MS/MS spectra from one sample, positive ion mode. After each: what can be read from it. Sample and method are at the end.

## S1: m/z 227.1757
{100.112, 100} C6H14N+ (loss of C6H9NO2)
{90.977, 75}
{227.176, 53} C12H23N2O2+ (precursor)
{209.165, 31} C12H21N2O+ (loss of H2O)
{163.940, 16}
{83.086, 13} C6H11+ (loss of C6H12N2O2)
{158.964, 9}
{210.168, 8}
{55.055, 7} C4H7+ (loss of C8H16N2O2)
{208.944, 7}
{149.096, 6} C10H13O+ (loss of C2H10N2O)
{181.951, 6}
{95.086, 6} C7H11+ (loss of C5H12N2O2)
{101.115, 6}
{128.951, 5}
{140.922, 5}
{123.081, 5} C8H11O+ (loss of C4H12N2O)
{210.122, 5}
{173.975, 5}
{118.055, 4}
{135.081, 4} C9H11O+ (loss of C3H12N2O)
{84.960, 4}
{80.948, 4}
{145.143, 4}
Assignment: Ion formula probably C12H23N2O2+. Retention time: 2.2 min.
Possible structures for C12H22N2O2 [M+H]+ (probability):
- 1,8-diazacyclotetradecane-2,7-dione, O=C1CCCCC(=O)NCCCCCCN1, p=24%
- none of these, p=76%

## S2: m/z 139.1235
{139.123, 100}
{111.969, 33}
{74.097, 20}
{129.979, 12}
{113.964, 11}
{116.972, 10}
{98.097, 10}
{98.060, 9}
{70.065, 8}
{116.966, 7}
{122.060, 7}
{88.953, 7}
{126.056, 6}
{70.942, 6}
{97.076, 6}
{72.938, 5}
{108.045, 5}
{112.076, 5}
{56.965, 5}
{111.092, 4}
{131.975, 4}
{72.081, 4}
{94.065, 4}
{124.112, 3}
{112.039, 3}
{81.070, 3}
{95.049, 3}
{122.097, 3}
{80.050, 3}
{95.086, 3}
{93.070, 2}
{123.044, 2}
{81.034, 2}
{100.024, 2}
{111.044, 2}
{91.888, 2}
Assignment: Ion formula probably C8H15N2+. This spectrum alone may not be enough to confirm it. Retention time: 2.4 min.

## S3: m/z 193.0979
{193.098, 100} C10H13N2O2+ (precursor)
{147.092, 34} C9H11N2+ (loss of CH2O2)
{89.060, 11}
{135.045, 9} C8H7O2+ (loss of C2H6N2)
{165.102, 8} C9H13N2O+ (loss of CO)
{119.050, 7} C8H7O+ (loss of C2H6N2O)
{149.060, 5} C9H9O2+ (loss of CH4N2)
{87.044, 4} C4H7O2+ (loss of C6H6N2)
{58.066, 4} C3H8N+ (loss of C7H5NO2)
{170.973, 3}
{59.050, 3} C3H7O+ (loss of C7H6N2O)
{148.100, 3}
{138.066, 3}
{128.020, 3}
{141.971, 2}
{142.979, 2}
{133.086, 2}
{148.095, 2}
{176.107, 2}
{107.049, 2} C7H7O+ (loss of C3H6N2O)
{149.097, 1}
{166.086, 1} C9H12NO2+ (loss of HCN)
{135.056, 1} C7H7N2O+ (loss of C3H6O)
Assignment: Ion C10H13N2O2+, likely [M+H]+ of C10H12N2O2; structure open. Retention time: 2.2 min.

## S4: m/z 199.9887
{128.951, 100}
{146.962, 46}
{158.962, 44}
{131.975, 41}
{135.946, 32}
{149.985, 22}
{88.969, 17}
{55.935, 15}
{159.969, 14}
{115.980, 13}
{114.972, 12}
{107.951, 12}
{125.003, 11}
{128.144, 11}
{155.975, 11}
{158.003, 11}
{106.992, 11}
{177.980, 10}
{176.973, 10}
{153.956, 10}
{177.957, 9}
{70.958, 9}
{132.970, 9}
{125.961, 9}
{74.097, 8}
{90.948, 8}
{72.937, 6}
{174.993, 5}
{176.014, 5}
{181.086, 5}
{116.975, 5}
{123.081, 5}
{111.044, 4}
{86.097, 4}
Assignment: Likely inorganic or metal-containing ion. Retention time: 2.0 min.

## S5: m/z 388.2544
{89.060, 100} C4H9O2+ (piece *CCOCCO)
{133.086, 72} C6H13O3+ (piece *CCOCCOCCO)
{86.097, 20}
{177.113, 14} C8H17O4+ (piece *CCOCCOCCOCCO)
{371.228, 14} C16H35O9+ (loss of NH3)
{137.060, 10} C8H9O2+
{70.066, 9}
{129.103, 8}
{179.071, 8} C10H11O3+
{90.063, 8}
{95.049, 5} C6H7O+
{87.044, 5} C4H7O2+
Assignment: [M+NH4]+ of C16H34O9, probably Octaethylene glycol, OCCOCCOCCOCCOCCOCCOCCOCCO. Likely class: Organooxygen compounds. Retention time: 2.4 min.
Possible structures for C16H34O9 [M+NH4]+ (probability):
- Octaethylene glycol, OCCOCCOCCOCCOCCOCCOCCOCCO, p=89%
- none of these, p=11%

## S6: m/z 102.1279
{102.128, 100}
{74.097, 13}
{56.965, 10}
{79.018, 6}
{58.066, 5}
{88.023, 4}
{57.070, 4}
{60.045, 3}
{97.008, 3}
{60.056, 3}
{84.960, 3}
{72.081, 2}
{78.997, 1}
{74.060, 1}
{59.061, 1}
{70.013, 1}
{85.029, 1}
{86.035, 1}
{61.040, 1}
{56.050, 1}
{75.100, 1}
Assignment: Tentatively Triethylamine, CCN(CC)CC (C6H15N, [M+H]+). Retention time: 2.1 min.

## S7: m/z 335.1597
{294.133, 100} C14H17N5NaO+ (loss of C2H3N)
{335.160, 85} C16H20N6NaO+ (precursor)
{268.154, 74} C13H19N5Na+ (loss of C3HNO)
{272.151, 40} C14H18N5O+ (piece *C(=O)N1CCC(C)C(N(C)c2ncnc3[nH]ccc23)C1)
{70.066, 25} C4H8N+
{295.137, 24}
{86.097, 24} C5H12N+
{269.158, 16}
{72.081, 11} C4H10N+
{84.081, 9} C5H10N+ tetrahydropyridinium (piperidine type)
{90.977, 9}
{326.228, 9}
{275.077, 8}
{67.992, 6}
{53.915, 6}
Assignment: [M+Na]+ of C16H20N6O, probably Tofacitinib, CC1CCN(C(=O)CC#N)CC1N(C)c1ncnc2[nH]ccc12. Retention time: 2.3 min.
Possible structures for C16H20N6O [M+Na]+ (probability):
- Tofacitinib, CC1CCN(C(=O)CC#N)CC1N(C)c1ncnc2[nH]ccc12, p=75%
- CC1CCN(C(=O)CC#N)CC1C(N)=C1NC=Nc2[nH]ccc21, p=5%
- CCCN(CC1CCN1C(=O)CC#N)c1ncnc2[nH]ccc12, p=3%
- none of these, p=17%

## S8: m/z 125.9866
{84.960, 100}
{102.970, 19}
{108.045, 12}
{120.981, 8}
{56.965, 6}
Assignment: Reads as calcium adduct ion (CaC3H4NO2+). Retention time: 2.3 min.

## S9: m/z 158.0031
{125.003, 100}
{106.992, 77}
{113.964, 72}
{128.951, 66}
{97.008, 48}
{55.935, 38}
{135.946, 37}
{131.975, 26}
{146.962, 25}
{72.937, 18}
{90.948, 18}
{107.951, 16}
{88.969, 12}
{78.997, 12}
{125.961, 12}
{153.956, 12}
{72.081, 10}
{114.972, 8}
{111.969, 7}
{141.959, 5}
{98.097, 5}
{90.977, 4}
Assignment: Reads as iron adduct ion (FeC5H10O2+). A better scan would help confirm this. Retention time: 2.1 min.

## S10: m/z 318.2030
{159.113, 100} C7H15N2O2+ (loss of C7H13NO3)
{173.129, 54} C8H17N2O2+ (loss of C6H11NO3)
{72.081, 27} C4H10N+
{86.096, 26} C5H12N+
{187.108, 19} C8H15N2O3+ (loss of C6H13NO2)
{87.055, 10} C3H7N2O+
{132.102, 10} C6H14NO2+ (loss of C8H14N2O3)
{201.124, 9} C9H17N2O3+ (loss of C5H11NO2)
{114.092, 8} C6H12NO+
{70.065, 7} C4H8N+
{160.116, 6}
{160.148, 6}
{159.918, 6}
{54.036, 6}
{102.888, 5}
{79.940, 5}
{175.896, 5}
{72.994, 5}
{200.183, 5}
{282.964, 5}
{310.056, 5}
{60.045, 5} C2H6NO+
Assignment: Tentatively Ser-Val-Leu, CC(C)CC(NC(=O)C(NC(=O)C(N)CO)C(C)C)C(=O)O or a related isomer (C14H27N3O5, [M+H]+). Likely class: Carboxylic acids and derivatives. Retention time: 2.1 min.
Possible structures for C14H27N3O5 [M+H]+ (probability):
- Ser-Val-Ile, CCC(C)C(NC(=O)C(NC(=O)C(N)CO)C(C)C)C(=O)O, p=20%
- Ser-Val-Leu, CC(C)CC(NC(=O)C(NC(=O)C(N)CO)C(C)C)C(=O)O, p=15%
- Ser-Leu-Val, CC(C)CC(NC(=O)C(N)CO)C(=O)NC(C(=O)O)C(C)C, p=7%
- none of these, p=58%

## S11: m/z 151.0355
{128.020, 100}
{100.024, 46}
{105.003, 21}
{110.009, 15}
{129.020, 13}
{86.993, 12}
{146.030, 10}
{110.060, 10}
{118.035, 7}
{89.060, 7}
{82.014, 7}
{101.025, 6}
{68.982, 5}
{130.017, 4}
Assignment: Reads as magnesium adduct ion (MgC5H7N2O2+). Retention time: 2.0 min.

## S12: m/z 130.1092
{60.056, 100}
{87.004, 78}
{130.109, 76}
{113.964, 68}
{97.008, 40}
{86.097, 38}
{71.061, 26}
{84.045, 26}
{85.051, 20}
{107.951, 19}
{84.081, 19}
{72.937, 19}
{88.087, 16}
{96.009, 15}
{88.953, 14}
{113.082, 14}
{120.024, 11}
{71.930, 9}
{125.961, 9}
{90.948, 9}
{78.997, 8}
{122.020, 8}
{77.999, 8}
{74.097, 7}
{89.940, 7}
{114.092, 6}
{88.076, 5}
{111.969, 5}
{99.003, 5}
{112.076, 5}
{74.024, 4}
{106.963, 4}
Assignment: Ion C4H12N5+, likely [M+H]+ of C4H11N5; structure open. Some main peaks are unassigned, so the spectrum may be mixed. Retention time: 2.3 min.

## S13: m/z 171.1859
{100.112, 100} C6H14N+ (loss of C4H9N)
{142.147, 51}
{148.977, 25}
{130.967, 18}
{113.108, 17} C6H13N2+ (loss of C4H10)
{171.186, 14} C10H23N2+ (precursor)
{72.081, 11} C4H10N+ (loss of C6H13N)
{89.071, 9}
{149.941, 9}
{86.097, 7} C5H12N+ (loss of C5H11N)
{72.045, 6}
{128.144, 6} C8H18N+ (loss of C2H5N)
{101.116, 6}
{88.953, 5}
{125.961, 5}
{143.150, 5}
{89.940, 5}
{107.951, 4}
{150.015, 4}
{122.020, 4}
{71.050, 4}
Assignment: Ion C10H23N2+, likely [M+H]+ of C10H22N2; structure open. Retention time: 2.3 min.
Possible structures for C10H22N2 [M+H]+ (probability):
- N,N,N',N'-tetraethylethene-1,2-diamine, CCN(C=CN(CC)CC)CC, p=17%
- none of these, p=83%

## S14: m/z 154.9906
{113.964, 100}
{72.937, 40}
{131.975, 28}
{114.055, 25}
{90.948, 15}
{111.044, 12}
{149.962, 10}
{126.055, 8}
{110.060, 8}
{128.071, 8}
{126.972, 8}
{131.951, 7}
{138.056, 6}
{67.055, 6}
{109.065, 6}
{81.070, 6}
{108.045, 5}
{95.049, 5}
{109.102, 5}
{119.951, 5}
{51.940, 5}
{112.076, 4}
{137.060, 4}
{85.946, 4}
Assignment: Reads as iron adduct ion (FeC4H7N2O+). Retention time: 2.1 min.

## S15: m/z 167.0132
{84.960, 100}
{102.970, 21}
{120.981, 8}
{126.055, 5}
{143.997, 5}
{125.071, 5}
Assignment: Likely inorganic or metal-containing ion. Retention time: 2.3 min.

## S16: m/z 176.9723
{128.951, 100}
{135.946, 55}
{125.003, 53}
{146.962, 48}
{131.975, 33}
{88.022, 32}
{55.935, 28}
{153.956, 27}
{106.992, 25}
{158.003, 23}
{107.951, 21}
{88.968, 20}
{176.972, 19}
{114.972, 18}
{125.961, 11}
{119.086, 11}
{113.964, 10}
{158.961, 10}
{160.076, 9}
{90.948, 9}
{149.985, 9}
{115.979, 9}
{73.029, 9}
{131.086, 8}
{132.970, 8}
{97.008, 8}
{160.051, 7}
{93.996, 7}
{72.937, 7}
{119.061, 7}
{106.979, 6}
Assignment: Likely inorganic or metal-containing ion. Retention time: 2.1 min.

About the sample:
Organism or sample type: Homo sapiens
Mass spectrometer: Q Exactive
Preparation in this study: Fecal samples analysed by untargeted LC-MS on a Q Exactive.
Material: feces
Clinical group: inflammatory bowel disease
Dataset: IBD Stool Samples Metabolomics
